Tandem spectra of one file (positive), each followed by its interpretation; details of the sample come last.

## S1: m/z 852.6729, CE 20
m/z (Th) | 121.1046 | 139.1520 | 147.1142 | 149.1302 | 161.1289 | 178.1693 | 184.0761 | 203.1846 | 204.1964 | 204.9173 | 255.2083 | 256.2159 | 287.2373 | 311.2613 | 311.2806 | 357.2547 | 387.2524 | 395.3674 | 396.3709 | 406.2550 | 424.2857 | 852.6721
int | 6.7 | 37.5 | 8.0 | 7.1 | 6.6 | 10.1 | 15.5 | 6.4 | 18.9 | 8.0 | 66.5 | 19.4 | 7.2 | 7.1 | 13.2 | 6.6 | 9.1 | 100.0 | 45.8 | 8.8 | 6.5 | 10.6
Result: Ion C53H90NO7+, likely [M+NH4]+ of C53H86O7; structure open. Class: Steroids and steroid derivatives. Estimated probability 0.80. Elutes at 333 s.
Chance of each structure for C53H86O7 [M+NH4]+: 18:3-Glc-Stigmasterol, CCC=CCC=CCC=CCCCCCCCC(=O)OCC1OC(OC2CCC3(C)C(=CCC4C3CCC3(C)C(C(C)C=CC(CC)C(C)C)CCC43)C2)C(O)C(O)C1O, p=10% | CCC=CCC=CCC=CCC=CCCCCC(=O)OCC1OC(OC2CCC3(C)C(=CCC4C3CCC3(C)C(C(C)CCC(CC)C(C)C)CCC43)C2)C(O)C(O)C1O, p=4% | not listed, p=86%
Assigned peaks: 184.0761: C12H10NO+ | 204.1964: C11H26NO2+ | 255.2083: C19H27+ | 287.2373: C20H31O+ | 357.2547: C27H33+ | 387.2524: C24H35O4+ | 395.3674: C29H47+ | 424.2857: C27H38NO3+ | 852.6721: C53H90NO7+ (precursor)

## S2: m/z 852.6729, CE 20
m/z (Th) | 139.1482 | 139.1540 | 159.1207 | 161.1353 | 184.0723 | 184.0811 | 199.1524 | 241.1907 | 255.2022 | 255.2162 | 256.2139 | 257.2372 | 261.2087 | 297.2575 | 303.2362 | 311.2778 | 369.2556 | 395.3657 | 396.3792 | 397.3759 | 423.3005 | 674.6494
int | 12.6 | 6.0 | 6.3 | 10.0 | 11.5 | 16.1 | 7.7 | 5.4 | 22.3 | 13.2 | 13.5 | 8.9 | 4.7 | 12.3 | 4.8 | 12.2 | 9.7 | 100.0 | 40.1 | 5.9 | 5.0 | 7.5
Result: Ion C53H90NO7+, likely [M+NH4]+ of C53H86O7; structure open. Estimated probability 0.75. Elutes at 334 s.
Chance of each structure for C53H86O7 [M+NH4]+: 18:3-Glc-Stigmasterol, CCC=CCC=CCC=CCCCCCCCC(=O)OCC1OC(OC2CCC3(C)C(=CCC4C3CCC3(C)C(C(C)C=CC(CC)C(C)C)CCC43)C2)C(O)C(O)C1O, p=7% | CCC=CCC=CCC=CCC=CCCCCC(=O)OCC1OC(OC2CCC3(C)C(=CCC4C3CCC3(C)C(C(C)CCC(CC)C(C)C)CCC43)C2)C(O)C(O)C1O, p=6% | not listed, p=87%
Assigned peaks: 139.1482: C10H19+ | 184.0811: C5H14NO6+ | 297.2575: C22H33+ | 369.2556: C28H33+ | 395.3657: C29H47+ | 423.3005: C32H39+ | 674.6494: C44H84NO3+

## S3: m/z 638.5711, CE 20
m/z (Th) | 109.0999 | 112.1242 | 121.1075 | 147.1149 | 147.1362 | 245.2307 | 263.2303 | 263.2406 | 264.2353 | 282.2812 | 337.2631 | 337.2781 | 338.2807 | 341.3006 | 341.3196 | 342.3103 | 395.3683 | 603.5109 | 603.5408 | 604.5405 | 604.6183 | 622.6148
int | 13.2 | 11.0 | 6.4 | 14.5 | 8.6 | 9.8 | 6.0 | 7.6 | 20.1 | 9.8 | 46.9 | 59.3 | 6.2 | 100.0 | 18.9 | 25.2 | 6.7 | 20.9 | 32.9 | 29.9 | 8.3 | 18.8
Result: Ion formula C39H76NO5+; adduct and structure open. Class: Glycerolipids. Estimated probability 0.96. Elutes at 335 s.
Assigned peaks: 109.0999: C8H13+ | 282.2812: C18H36NO+ | 341.3196: C25H41+ | 603.5408: C39H71O4+

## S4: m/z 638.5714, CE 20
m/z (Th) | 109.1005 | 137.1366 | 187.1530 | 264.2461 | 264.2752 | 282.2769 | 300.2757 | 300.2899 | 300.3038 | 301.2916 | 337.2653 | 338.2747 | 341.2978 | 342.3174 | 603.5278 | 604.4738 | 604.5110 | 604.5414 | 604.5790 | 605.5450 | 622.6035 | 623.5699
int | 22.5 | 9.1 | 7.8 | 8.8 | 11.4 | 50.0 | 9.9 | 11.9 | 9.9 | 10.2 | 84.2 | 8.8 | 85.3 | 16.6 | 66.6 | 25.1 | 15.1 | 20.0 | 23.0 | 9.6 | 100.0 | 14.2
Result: Best ion formula, uncertain: C39H76NO5+. Much of the strong signal is not assigned to this ion. Elutes at 336 s.

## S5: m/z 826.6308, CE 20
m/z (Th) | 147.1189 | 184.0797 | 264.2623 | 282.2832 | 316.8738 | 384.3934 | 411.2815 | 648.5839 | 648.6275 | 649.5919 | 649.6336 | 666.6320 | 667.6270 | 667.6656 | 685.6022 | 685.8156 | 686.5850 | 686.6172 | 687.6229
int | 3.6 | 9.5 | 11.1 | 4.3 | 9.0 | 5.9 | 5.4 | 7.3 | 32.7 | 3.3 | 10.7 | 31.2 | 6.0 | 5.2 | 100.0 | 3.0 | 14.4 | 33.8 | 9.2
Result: Probably PE 42:3, C47H88NO8P, as [M+H]+. Estimated probability 0.75. Elutes at 337 s.
Assigned peaks: 648.6275: C42H82NO3+ | 667.6656: C43H87O4+ | 686.5850: C40H81NO5P+ | 686.6172: C41H85NO4P+

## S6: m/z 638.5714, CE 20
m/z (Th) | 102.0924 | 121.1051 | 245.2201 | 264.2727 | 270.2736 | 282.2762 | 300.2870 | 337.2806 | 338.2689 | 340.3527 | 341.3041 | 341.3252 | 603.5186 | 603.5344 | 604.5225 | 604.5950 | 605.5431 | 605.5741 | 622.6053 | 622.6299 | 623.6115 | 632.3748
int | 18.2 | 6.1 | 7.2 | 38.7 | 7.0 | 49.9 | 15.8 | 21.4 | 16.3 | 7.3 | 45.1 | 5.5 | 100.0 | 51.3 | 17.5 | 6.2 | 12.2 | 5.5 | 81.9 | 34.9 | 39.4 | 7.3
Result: Best ion formula, uncertain: C39H76NO5+. Much of the strong signal is not assigned to this ion. Elutes at 337 s.

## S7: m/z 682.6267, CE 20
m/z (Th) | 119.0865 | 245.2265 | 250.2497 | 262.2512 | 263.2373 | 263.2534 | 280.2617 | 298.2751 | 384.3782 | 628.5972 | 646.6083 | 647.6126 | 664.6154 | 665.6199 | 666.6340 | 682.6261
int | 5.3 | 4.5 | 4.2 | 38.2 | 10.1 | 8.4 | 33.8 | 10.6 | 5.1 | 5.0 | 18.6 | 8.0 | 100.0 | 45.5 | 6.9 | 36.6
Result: Ion formula C42H84NO5+; adduct and structure open. Elutes at 339 s.

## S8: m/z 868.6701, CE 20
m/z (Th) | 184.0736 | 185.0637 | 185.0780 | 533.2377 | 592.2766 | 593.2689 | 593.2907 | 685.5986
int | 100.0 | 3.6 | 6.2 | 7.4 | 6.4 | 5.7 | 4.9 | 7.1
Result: Probably PC 42:3, C50H94NO8P, as [M+H]+. Estimated probability 0.83. Elutes at 339 s.
Assigned peaks: 184.0736: C5H15NO4P+

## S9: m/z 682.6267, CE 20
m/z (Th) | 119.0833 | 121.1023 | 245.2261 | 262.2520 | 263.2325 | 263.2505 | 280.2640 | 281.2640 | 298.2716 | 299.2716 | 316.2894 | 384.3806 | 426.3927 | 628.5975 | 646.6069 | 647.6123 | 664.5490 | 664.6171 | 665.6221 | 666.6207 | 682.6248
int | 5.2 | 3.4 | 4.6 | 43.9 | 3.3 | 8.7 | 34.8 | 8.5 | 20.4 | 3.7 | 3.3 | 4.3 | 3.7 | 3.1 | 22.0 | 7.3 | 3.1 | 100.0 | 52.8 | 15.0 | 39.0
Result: Ion formula C42H84NO5+; adduct and structure open. Elutes at 340 s.

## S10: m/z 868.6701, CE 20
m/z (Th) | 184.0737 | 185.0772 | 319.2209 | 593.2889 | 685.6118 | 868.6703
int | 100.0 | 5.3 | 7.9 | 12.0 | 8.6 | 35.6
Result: Probably PC 42:3, C50H94NO8P, as [M+H]+. Estimated probability 0.84. Elutes at 340 s.
Assigned peaks: 184.0737: C5H15NO4P+ | 685.6118: C45H81O4+ | 868.6703: C50H95NO8P+ (precursor)

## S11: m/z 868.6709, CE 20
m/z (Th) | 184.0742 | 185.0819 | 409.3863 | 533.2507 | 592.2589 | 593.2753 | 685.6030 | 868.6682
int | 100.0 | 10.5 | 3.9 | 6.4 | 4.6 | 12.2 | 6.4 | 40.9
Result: Ion C50H95NO8P+, likely [M+H]+ of C50H94NO8P; structure open. Class: Glycerophospholipids. Estimated probability 0.90. Elutes at 341 s.
Assigned peaks: 185.0819: C9H13O4+

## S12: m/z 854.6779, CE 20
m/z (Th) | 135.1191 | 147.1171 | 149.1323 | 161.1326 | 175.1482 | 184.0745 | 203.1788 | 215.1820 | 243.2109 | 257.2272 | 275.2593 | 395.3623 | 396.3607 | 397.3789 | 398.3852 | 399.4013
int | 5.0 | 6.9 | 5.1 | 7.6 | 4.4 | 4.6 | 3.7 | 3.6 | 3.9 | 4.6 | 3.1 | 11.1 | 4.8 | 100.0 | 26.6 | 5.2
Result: Ion C53H92NO7+, likely [M+NH4]+ of C53H88O7; structure open. Much of the strong signal is not assigned to this ion. Elutes at 341 s.

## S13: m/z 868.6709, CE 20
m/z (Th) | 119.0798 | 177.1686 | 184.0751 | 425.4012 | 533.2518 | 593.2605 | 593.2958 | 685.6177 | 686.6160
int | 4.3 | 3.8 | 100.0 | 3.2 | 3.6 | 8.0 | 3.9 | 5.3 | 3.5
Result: Probably PC 42:3, C50H94NO8P, as [M+H]+. Estimated probability 0.82. Elutes at 342 s.
Assigned peaks: 685.6177: C45H81O4+

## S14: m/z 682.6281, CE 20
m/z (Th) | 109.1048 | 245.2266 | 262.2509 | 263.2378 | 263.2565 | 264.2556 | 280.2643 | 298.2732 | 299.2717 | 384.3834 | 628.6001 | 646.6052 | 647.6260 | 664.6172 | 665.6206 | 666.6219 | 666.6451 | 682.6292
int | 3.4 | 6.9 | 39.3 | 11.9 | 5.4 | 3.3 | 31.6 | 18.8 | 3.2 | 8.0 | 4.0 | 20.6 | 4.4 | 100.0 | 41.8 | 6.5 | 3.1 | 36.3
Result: Ion formula C42H84NO5+; adduct and structure open. Elutes at 342 s.

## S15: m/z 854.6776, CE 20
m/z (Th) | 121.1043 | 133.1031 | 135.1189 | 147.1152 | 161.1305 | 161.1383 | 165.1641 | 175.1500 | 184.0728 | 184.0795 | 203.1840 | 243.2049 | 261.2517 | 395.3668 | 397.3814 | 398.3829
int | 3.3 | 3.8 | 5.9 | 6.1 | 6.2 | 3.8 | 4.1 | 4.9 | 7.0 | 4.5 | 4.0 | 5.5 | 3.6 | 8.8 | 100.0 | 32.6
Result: Ion C53H92NO7+, likely [M+NH4]+ of C53H88O7; structure open. Class: Steroids and steroid derivatives. A better scan would help confirm this. Estimated probability 0.93. Elutes at 342 s.
Chance of each structure for C53H88O7 [M+NH4]+: CCC=CCC=CCC=CCCCCCCCC(=O)OCC1OC(OC2CCC3(C)C(=CCC4C3CCC3(C)C(C(C)CCC(CC)C(C)C)CCC43)C2)C(O)C(O)C1O, p=26% | CCCCCCC=CCC=CCCCCCCCC(=O)OCC1OC(OC2CCC3(C)C(=CCC4C3CCC3(C)C(C(C)C=CC(C)C(C)C)CCC43)C2)C(O)C(O)C1O, p=4% | not listed, p=70%
Assigned peaks: 147.1152: C11H15+ | 165.1641: C12H21+ | 395.3668: C29H47+ | 397.3814: C29H49+

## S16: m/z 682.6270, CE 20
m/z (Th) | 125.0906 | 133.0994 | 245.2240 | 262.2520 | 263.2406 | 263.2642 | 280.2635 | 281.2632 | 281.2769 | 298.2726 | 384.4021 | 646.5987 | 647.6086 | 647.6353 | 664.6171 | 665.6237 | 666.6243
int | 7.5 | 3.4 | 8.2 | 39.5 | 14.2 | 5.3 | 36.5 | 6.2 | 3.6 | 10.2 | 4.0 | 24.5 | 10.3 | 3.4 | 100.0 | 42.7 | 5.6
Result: Best ion formula, uncertain: C42H84NO5+. A better scan would help confirm this. Elutes at 344 s.

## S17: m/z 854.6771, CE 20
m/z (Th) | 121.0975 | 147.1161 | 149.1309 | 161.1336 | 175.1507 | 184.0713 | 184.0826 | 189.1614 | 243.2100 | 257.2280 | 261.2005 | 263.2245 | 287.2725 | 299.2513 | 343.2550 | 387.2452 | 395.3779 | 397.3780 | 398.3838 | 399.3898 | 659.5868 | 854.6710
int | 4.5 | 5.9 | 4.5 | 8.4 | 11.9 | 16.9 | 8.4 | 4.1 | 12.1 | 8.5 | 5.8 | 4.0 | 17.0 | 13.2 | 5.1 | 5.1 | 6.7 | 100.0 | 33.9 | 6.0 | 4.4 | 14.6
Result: Best ion formula, uncertain: C53H92NO7+. Much of the strong signal is not assigned to this ion. Elutes at 344 s.

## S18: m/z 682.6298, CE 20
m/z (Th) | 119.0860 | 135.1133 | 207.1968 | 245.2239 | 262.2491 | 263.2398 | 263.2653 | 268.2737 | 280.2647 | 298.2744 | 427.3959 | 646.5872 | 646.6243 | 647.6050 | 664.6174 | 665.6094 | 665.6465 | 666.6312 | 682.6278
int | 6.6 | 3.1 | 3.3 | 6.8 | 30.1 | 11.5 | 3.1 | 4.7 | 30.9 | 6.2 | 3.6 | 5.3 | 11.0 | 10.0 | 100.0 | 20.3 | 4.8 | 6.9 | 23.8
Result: Best ion formula, uncertain: C42H84NO5+. Class: Sphingolipids. Estimated probability 0.67. Elutes at 346 s.
Assigned peaks: 119.0860: C9H11+ | 245.2239: C18H29+ | 280.2647: C18H34NO+ | 298.2744: C18H36NO2+ | 664.6174: C42H82NO4+ | 665.6094: C42H81O5+ | 682.6278: C42H84NO5+ (precursor)

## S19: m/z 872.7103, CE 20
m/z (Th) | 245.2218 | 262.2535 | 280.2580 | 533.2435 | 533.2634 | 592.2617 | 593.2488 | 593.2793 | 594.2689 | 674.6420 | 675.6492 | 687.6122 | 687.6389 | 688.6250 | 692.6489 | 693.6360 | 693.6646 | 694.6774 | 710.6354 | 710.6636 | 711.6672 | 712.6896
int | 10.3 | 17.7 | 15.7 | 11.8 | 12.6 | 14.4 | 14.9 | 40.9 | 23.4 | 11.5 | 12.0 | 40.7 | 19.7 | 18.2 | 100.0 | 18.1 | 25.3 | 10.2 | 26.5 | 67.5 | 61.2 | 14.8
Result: Best ion formula, uncertain: C50H98NO10+. Estimated probability 0.58. Elutes at 348 s.
Assigned peaks: 262.2535: C18H32N+ | 674.6420: C44H84NO3+ | 675.6492: C48H83O+ | 687.6122: C41H83O7+ | 693.6360: C44H85O5+ | 694.6774: C44H88NO4+ | 710.6354: C43H84NO6+ | 710.6636: C44H88NO5+ | 711.6672: C48H87O3+ | 712.6896: C48H90NO2+

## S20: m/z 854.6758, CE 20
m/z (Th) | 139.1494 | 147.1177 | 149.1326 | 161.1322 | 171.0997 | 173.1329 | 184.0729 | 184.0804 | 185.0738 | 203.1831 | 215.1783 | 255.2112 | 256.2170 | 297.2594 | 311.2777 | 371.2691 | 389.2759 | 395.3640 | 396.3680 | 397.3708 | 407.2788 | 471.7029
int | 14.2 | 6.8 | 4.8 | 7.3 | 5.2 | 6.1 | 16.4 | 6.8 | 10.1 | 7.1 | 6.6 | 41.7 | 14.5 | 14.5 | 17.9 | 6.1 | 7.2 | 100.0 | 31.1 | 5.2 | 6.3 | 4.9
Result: Tentatively CCCCCCC=CCC=CCCCCCCCC(=O)OCC1OC(OC2CCC3(C)C(=CCC4C3CCC3(C)C(C(C)C=CC(C)C(C)C)CCC43)C2)C(O)C(O)C1O or a related isomer (C53H88O7, [M+NH4]+). A better scan would help confirm this. Estimated probability 0.52. Elutes at 348 s.
Chance of each structure for C53H88O7 [M+NH4]+: C=C(C)C(CC)CCC(C)C1CCC2C3CC=C4CC(OC5OC(COC(=O)CCCCCCCC=CCC=CCCCCC)C(O)C(O)C5O)CCC4(C)C3CCC12C, p=8% | CCCCCCC=CCC=CCCCCCCCC(=O)OCC1OC(OC2CCC3(C)C(=CCC4C3CCC3(C)C(C(C)C=CC(C)C(C)C)CCC43)C2)C(O)C(O)C1O, p=5% | not listed, p=87%
Assigned peaks: 139.1494: C10H19+ | 147.1177: C11H15+ | 149.1326: C11H17+ | 161.1322: C12H17+ | 173.1329: C13H17+ | 184.0804: C5H14NO6+ | 215.1783: C16H23+ | 255.2112: C19H27+ | 297.2594: C22H33+ | 395.3640: C29H47+ | 407.2788: C24H39O5+

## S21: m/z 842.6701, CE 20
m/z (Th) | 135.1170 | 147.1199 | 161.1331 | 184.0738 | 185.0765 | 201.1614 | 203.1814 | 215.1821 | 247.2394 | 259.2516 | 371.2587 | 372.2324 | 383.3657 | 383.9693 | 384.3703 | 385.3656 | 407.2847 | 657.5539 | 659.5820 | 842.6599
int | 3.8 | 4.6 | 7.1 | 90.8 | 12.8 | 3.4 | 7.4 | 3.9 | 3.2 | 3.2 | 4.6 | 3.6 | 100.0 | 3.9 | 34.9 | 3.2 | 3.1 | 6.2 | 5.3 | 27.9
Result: Ion C48H93NO8P+, likely [M+H]+ of C48H92NO8P; structure open. A better scan would help confirm this. Estimated probability 0.92. Elutes at 348 s.
Assigned peaks: 161.1331: C12H17+ | 184.0738: C5H15NO4P+ | 203.1814: C15H23+ | 383.3657: C28H47+ | 842.6599: C48H93NO8P+ (precursor)

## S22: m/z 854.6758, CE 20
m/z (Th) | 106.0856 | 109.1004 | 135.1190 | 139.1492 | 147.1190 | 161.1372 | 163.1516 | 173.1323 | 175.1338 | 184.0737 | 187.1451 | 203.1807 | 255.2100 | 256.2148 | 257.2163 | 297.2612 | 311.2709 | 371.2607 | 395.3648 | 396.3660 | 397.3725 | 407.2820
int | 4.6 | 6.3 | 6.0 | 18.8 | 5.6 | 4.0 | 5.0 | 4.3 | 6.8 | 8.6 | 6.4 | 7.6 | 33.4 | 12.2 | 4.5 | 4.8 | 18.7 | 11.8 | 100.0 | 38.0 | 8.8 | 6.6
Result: Ion formula C53H92NO7+; adduct and structure open. Class: Steroids and steroid derivatives. A better scan would help confirm this. Estimated probability 0.91. Elutes at 349 s.
Assigned peaks: 109.1004: C8H13+ | 139.1492: C10H19+ | 173.1323: C13H17+ | 175.1338: C9H19O3+ | 203.1807: C15H23+ | 255.2100: C19H27+ | 311.2709: C23H35+ | 395.3648: C29H47+

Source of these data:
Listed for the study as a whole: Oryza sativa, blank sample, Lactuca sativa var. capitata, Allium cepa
Mass spectrometer: Waters Xevo G2 Q-Tof
Run details: growth med: soil (promix and vermiculite); tissue: leaf, stem; organism: Lactuca sativa var. crispa
Project: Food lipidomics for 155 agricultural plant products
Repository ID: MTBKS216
